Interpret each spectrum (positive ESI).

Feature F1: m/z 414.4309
(414.4354,44%)
(397.4286,17%)
(396.4203,100%) (C26H54NO+)
(378.4215,12%)
(371.3679,5%)
(368.8688,9%)
(366.4054,18%)
(352.3933,8%) (C24H50N+)
(333.7360,7%)
(327.8132,7%)
(178.1420,7%)
(150.1389,9%)
(139.1529,7%)
(125.0562,7%)
(120.0880,9%)
(95.0854,7%) (C7H11+)
(89.0597,9%)
(81.0693,6%) (C6H9+)
Best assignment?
Tentative composition C26H56NO2+. (p = 0.79). Elutes at 12.1 min.

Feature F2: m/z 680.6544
(677.4098,9%)
(665.6421,10%)
(664.6291,41%)
(663.6432,16%)
(662.6443,63%) (C43H84NO3+)
(660.6487,9%)
(659.6608,15%)
(645.6399,14%)
(644.6355,39%) (C43H82NO2+)
(633.6418,6%)
(632.6334,19%) (C42H82NO2+)
(316.2895,6%)
(282.2778,25%) (C18H36NO+)
(268.2642,7%) (C17H34NO+)
(265.2709,25%)
(264.2694,100%) (C18H34N+)
(252.2715,19%)
(250.2531,17%) (C17H32N+)
Identity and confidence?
Likely formula C43H85NO4 ([M+H]+, ion C43H86NO4+). Class: Sphingolipids. (p = 0.99). Elutes at 9.0 min.

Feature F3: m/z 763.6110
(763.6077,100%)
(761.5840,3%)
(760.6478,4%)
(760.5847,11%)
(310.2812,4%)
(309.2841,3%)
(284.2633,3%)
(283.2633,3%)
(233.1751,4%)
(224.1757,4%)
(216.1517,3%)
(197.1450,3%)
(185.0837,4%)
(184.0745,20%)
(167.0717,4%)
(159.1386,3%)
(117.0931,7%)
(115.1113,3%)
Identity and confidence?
Unknown. Elutes at 8.3 min.

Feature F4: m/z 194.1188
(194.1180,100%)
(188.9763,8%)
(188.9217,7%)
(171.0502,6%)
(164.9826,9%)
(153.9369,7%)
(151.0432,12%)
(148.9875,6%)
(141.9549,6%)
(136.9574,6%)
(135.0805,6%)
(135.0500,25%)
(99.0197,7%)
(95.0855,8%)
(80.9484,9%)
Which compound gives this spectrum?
Tentative composition C11H16NO2+. A better scan would help confirm this. Elutes at 2.6 min.

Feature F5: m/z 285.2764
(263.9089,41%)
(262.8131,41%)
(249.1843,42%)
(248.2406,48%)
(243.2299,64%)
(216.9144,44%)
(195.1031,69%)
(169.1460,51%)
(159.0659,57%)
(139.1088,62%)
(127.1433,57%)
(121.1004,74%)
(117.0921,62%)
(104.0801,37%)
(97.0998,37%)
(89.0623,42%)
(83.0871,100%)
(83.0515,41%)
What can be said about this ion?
Precursor loses C3H6 to 243.2299. Elutes at 1.4 min.

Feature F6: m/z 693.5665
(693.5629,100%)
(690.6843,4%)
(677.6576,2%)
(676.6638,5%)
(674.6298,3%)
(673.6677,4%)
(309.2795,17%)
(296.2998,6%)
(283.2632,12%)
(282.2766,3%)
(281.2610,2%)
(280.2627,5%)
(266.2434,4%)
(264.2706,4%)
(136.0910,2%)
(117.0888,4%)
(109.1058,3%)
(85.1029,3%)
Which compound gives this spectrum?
Not annotated. Elutes at 8.9 min.

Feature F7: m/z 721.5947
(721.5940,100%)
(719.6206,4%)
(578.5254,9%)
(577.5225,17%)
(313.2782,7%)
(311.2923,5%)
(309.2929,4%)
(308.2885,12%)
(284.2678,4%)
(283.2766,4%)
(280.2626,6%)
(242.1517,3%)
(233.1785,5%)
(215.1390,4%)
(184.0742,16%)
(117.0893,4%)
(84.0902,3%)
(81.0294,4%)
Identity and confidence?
No annotation. Elutes at 8.1 min.

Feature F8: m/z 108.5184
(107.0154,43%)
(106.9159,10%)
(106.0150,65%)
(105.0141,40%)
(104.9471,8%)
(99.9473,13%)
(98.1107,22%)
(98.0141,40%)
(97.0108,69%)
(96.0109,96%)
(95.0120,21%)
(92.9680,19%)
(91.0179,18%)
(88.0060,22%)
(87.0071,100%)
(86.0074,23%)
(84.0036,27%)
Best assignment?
Unknown. Elutes at 10.2 min.

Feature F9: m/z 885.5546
(885.5552,100%) (precursor)
(883.7130,22%)
(882.7081,49%)
(881.7089,81%)
(609.2618,10%)
(608.2701,25%)
(607.2569,62%) (C35H35N4O6+)
(606.2515,38%)
(579.2668,17%)
(548.2415,33%)
(547.2361,89%) (C33H31N4O4+)
(519.2068,12%)
(491.2087,18%) (C30H27N4O3+)
(474.2041,27%)
(447.2162,11%)
(433.2101,11%)
(311.2960,18%) (C20H39O2+)
(283.2603,30%)
Annotation?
Tentative composition C55H73N4O6+. Class: Tetrapyrroles and derivatives. (p = 0.58). Elutes at 9.3 min.
Ranked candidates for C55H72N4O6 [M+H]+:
Pheophytin-b, C=Cc1c(C)c2cc3nc(c4c5[nH]c(cc6nc(cc1[nH]2)C(C=O)=C6CC)c(C)c5C(=O)C4C(=O)OC)C(CCC(=O)OCC=C(C)CCCC(C)CCCC(C)CCCC(C)C)C3C: 31%
C=CC1=C(C)c2cc3[nH]c(c4c5nc(cc6[nH]c(cc1n2)c(C=O)c6CC)C(C)=C5C(=O)C4C(=O)OC)C(CCC(=O)OCC=C(C)CCCC(C)CCCC(C)CCCC(C)C)C3C: 5%
C=CC1=C(C)C2=NC1=CC1=NC(=C(CC)C1=CO)C=c1[nH]c3c(c1C)C(=O)C(C(=O)OC)C=3C1=NC(=C2)C(C)C1CCC(=O)OCC=C(C)CCCC(C)CCCC(C)CCCC(C)C: 3%
none of these: 61%

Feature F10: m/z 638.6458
(638.6429,45%) (precursor)
(622.6505,7%)
(621.6368,27%)
(620.6340,100%) (C41H82NO2+)
(602.6245,11%) (C41H80NO+)
(368.3898,23%) (C24H50NO+)
(354.3732,28%) (C23H48NO+)
(311.3018,10%)
(302.3113,8%)
(298.3102,9%) (C19H40NO+)
(285.3014,7%)
(284.2922,38%)
(270.2832,6%)
(266.2859,19%)
(264.2746,7%)
(254.2869,9%)
(252.2699,8%)
(83.0866,7%)
Which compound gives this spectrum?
A weak lead: Cer 41:0;O2, C41H83NO3, [M+H]+. (p = 0.52). Elutes at 9.1 min.

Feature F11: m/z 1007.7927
(684.6506,7%)
(443.3757,3%)
(415.3426,3%)
(399.3617,3%)
(355.3273,4%)
(312.2986,20%)
(311.2952,100%) (C20H39O2+)
(285.2673,3%)
(284.2671,22%)
(283.2637,100%) (C18H35O2+)
What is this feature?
Tentative composition C54H112NaO14+. Another ion of the same compound would help confirm this. (p = 0.73). Elutes at 6.9 min.

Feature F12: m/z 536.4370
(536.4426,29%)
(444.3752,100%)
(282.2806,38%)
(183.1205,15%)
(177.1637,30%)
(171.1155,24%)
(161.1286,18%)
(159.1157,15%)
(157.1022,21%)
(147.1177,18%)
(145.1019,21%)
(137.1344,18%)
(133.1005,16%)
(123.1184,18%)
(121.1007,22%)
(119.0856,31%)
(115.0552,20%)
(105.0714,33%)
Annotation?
No confident match or formula. Elutes at 8.5 min.

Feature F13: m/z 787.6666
(312.2989,24%)
(311.2945,93%) (C20H39O2+)
(284.2672,25%)
(283.2638,100%) (C18H35O2+)
What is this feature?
Tentatively CCCCCCCCCCCCCCCCCC(=O)OCCOCCOCCOCCOCCOCCOC(=O)CCCCCCCCCCCCCCC or a related isomer (C46H90O9, [M+H]+). (p = 0.65). Elutes at 9.5 min.
Ranked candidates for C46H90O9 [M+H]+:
CCCCCCCCCCCCCCCCCC(=O)OCCOCCOCCOCCOCCOCCOC(=O)CCCCCCCCCCCCCCC: 65%
none of these: 35%

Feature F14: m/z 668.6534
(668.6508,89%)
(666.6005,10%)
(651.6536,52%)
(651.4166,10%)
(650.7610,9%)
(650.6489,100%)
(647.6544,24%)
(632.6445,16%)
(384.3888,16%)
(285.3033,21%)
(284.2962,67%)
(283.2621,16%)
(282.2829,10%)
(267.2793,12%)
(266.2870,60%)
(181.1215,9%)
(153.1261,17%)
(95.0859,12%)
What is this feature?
Ion formula C42H86NO4+; adduct and structure open. Elutes at 9.2 min.

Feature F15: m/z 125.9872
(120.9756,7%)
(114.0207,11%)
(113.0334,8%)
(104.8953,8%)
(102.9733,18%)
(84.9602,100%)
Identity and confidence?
Likely calcium adduct ion: CaC3H4NO2+. (p = 0.65). Elutes at 0.7 min.

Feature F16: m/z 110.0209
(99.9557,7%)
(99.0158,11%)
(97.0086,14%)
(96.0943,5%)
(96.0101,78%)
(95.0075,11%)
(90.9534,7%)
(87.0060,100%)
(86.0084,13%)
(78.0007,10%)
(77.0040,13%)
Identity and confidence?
Likely magnesium adduct ion: MgC2H4N3O+. A better scan would help confirm this. (p = 0.89). Elutes at 11.0 min.

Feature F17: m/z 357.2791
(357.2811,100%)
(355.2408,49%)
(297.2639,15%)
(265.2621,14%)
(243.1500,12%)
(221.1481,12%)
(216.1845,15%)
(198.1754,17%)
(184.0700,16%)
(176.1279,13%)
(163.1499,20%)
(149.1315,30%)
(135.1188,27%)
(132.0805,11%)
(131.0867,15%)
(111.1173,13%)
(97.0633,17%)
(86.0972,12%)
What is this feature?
Unknown. Elutes at 7.1 min.

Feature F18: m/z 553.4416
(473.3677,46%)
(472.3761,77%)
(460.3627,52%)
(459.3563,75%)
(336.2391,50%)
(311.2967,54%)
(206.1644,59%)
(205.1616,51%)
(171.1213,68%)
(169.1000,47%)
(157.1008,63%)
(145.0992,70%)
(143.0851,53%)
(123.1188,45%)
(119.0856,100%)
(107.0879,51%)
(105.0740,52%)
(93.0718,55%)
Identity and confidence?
Tentative composition C40H57O+. Some main peaks are unassigned, so the spectrum may be mixed. Elutes at 8.1 min.

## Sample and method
Instrument: maXis
Sample metadata: run type: blank
Dataset: AMG 500 09202016
